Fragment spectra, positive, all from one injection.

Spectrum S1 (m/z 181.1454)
84.081|28(C5H10N+ loss of C4H7N3) 85.076|47(C4H9N2+ loss of C5H8N2)
88.953|52 95.061|25(C5H7N2+ loss of C4H10N2)
97.076|64(C5H9N2+ loss of C4H8N2) 99.092|47(C5H11N2+ loss of C4H6N2)
109.076|53(C6H9N2+ loss of C3H8N2) 110.072|28(C5H8N3+ loss of C4H9N)
111.092|77(C6H11N2+ loss of C3H6N2) 111.969|191
112.087|61(C5H10N3+ loss of C4H7N) 121.101|24
123.092|97(C7H11N2+ loss of C2H6N2) 124.087|139(C6H10N3+ loss of C3H7N)
125.107|30(C7H13N2+ loss of C2H4N2) 126.103|81(C6H12N3+ loss of C3H5N)
129.979|66 136.087|101(C7H10N3+ loss of C2H7N)
137.107|31(C8H13N2+ loss of CH4N2) 138.103|466(C7H12N3+ loss of C2H5N)
139.964|78 140.118|29(C7H14N3+ loss of C2H3N)
150.103|159(C8H12N3+ loss of CH5N) 152.118|30(C8H14N3+ loss of CH3N)
154.134|42(C8H16N3+ loss of HCN) 157.974|60
164.119|252(C9H14N3+ loss of NH3) 181.145|999(precursor)
-> Likely formula C9H16N4 ([M+H]+, ion C9H17N4+). Estimated probability 0.82. Retention 0.5 min.

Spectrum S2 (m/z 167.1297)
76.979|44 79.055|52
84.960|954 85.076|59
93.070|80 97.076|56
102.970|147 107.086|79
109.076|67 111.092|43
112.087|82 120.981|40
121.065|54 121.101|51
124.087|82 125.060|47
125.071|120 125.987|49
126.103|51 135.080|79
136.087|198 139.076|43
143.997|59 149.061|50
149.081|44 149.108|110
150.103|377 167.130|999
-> Tentative composition C8H15N4+. Retention 0.6 min.

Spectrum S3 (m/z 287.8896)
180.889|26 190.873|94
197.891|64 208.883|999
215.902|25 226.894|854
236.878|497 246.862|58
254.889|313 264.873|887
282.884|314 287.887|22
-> Likely inorganic or metal-containing ion. Estimated probability 0.80. Retention 0.5 min.

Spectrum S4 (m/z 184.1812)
84.081|46(C5H10N+ loss of C5H12N2) 85.076|43(C4H9N2+ loss of C6H13N)
86.096|30(C5H12N+ loss of C5H10N2) 96.081|43(C6H10N+ loss of C4H12N2)
97.076|34(C5H9N2+ loss of C5H13N) 98.097|43(C6H12N+ loss of C4H10N2)
99.092|65(C5H11N2+ loss of C5H11N) 100.112|42(C6H14N+ loss of C4H8N2)
110.060|32 111.092|97(C6H11N2+ loss of C4H11N)
112.087|50(C5H10N3+ loss of C5H12) 113.108|162(C6H13N2+ loss of C4H9N)
113.964|59 114.965|37
124.087|29 125.107|91(C7H13N2+ loss of C3H9N)
126.103|35(C6H12N3+ loss of C4H10) 127.123|102(C7H15N2+ loss of C3H7N)
139.123|175(C8H15N2+ loss of C2H7N) 141.102|35
141.139|32(C8H17N2+ loss of C2H5N) 142.050|95
142.961|29 160.971|30
166.134|87 167.118|49
167.154|60(C10H19N2+ loss of NH3) 184.181|999(precursor)
-> Likely formula C10H21N3 ([M+H]+, ion C10H22N3+). Estimated probability 0.81. Retention 0.6 min.

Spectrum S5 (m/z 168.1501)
82.065|32(C5H8N+ loss of C4H10N2) 84.081|27(C5H10N+ loss of C4H8N2)
84.960|35 85.077|27(C4H9N2+ loss of C5H9N)
94.066|25(C6H8N+ loss of C3H10N2) 96.081|35(C6H10N+ loss of C3H8N2)
97.076|52(C5H9N2+ loss of C4H9N) 98.060|32
108.081|25(C7H10N+ loss of C2H8N2) 109.076|73(C6H9N2+ loss of C3H9N)
110.097|35(C7H12N+ loss of C2H6N2) 111.092|66(C6H11N2+ loss of C3H7N)
112.087|45(C5H10N3+ loss of C4H8) 113.108|43(C6H13N2+ loss of C3H5N)
122.061|25 123.092|55(C7H11N2+ loss of C2H7N)
124.087|34(C6H10N3+ loss of C3H8) 125.107|72(C7H13N2+ loss of C2H5N)
126.055|157 126.103|45(C6H12N3+ loss of C3H6)
138.056|36 150.055|28
150.092|41 150.103|89
151.087|25 151.107|26
151.123|34(C9H15N2+ loss of NH3) 168.150|999(precursor)
-> Likely formula C9H17N3 ([M+H]+, ion C9H18N3+). Estimated probability 0.81. Retention 0.6 min.

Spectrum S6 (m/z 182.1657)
84.081|29(C5H10N+ loss of C5H10N2) 85.076|33(C4H9N2+ loss of C6H11N)
86.097|58(C5H12N+ loss of C5H8N2) 96.972|46
97.076|50(C5H9N2+ loss of C5H11N) 99.092|67(C5H11N2+ loss of C5H9N)
109.076|44(C6H9N2+ loss of C4H11N) 110.097|43(C7H12N+ loss of C3H8N2)
111.092|114(C6H11N2+ loss of C4H9N) 112.087|45(C5H10N3+ loss of C5H10)
112.967|132 113.107|34(C6H13N2+ loss of C4H7N)
123.092|83(C7H11N2+ loss of C3H9N) 124.087|36(C6H10N3+ loss of C4H10)
125.108|103(C7H13N2+ loss of C3H7N) 126.103|49(C6H12N3+ loss of C4H8)
127.123|31(C7H15N2+ loss of C3H5N) 130.977|32
137.108|90(C8H13N2+ loss of C2H7N) 138.103|60(C7H12N3+ loss of C3H8)
139.123|145(C8H15N2+ loss of C2H5N) 140.118|29(C7H14N3+ loss of C3H6)
140.962|48 158.973|42
164.119|87 165.103|36
165.138|70(C10H17N2+ loss of NH3) 182.165|999(precursor)
-> Tentative composition C10H20N3+. Estimated probability 0.52. Retention 0.5 min.

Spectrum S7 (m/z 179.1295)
80.948|30 82.945|31
97.076|15(C5H9N2+ loss of C4H6N2) 105.070|34
109.076|34(C6H9N2+ loss of C3H6N2) 111.079|31
119.086|50 124.087|18(C6H10N3+ loss of C3H5N)
125.095|88 133.065|17
133.101|56 136.087|53(C7H10N3+ loss of C2H5N)
137.059|31 137.096|14
137.999|51 138.103|53(C7H12N3+ loss of C2H3N)
139.110|36 148.935|42
150.103|45(C8H12N3+ loss of CH3N) 151.076|14
152.118|62(C8H14N3+ loss of HCN) 155.934|15
156.009|33 161.060|33
161.096|47 162.103|116(C9H12N3+ loss of NH3)
164.040|15 179.129|999(precursor)
-> Tentative composition C9H15N4+. Estimated probability 0.85. Retention 0.6 min.

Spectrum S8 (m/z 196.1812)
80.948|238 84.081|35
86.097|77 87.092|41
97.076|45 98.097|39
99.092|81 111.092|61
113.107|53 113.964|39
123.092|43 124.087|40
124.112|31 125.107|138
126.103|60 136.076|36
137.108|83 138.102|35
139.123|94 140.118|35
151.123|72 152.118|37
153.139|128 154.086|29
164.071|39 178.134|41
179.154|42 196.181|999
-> Mass differences fit NH3 to 179.154, C2H7N to 151.123, C4H8 to 140.118, C3H9N to 137.108. Fragments with one fitting formula: 153.139 C9H17N2+, 152.118 C8H14N3+, 151.123 C9H15N2+, 140.118 C7H14N3+, 139.123 C8H15N2+, 138.102 C7H12N3+, 137.108 C8H13N2+, 126.103 C6H12N3+, 125.107 C7H13N2+, 124.112 C8H14N+, 124.087 C6H10N3+, 123.092 C7H11N2+, 113.107 C6H13N2+, 111.092 C6H11N2+, 99.092 C5H11N2+, 98.097 C6H12N+, 97.076 C5H9N2+, 87.092 C4H11N2+, 86.097 C5H12N+, 84.081 C5H10N+. Retention 0.6 min.

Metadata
Source given for the study: environmental samples
Mass spectrometer: Q Exactive
Preparation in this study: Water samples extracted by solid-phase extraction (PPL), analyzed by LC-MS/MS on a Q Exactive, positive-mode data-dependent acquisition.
Setting: coral reef, Moorea
Extract: solid-phase extraction (PPL)
Material: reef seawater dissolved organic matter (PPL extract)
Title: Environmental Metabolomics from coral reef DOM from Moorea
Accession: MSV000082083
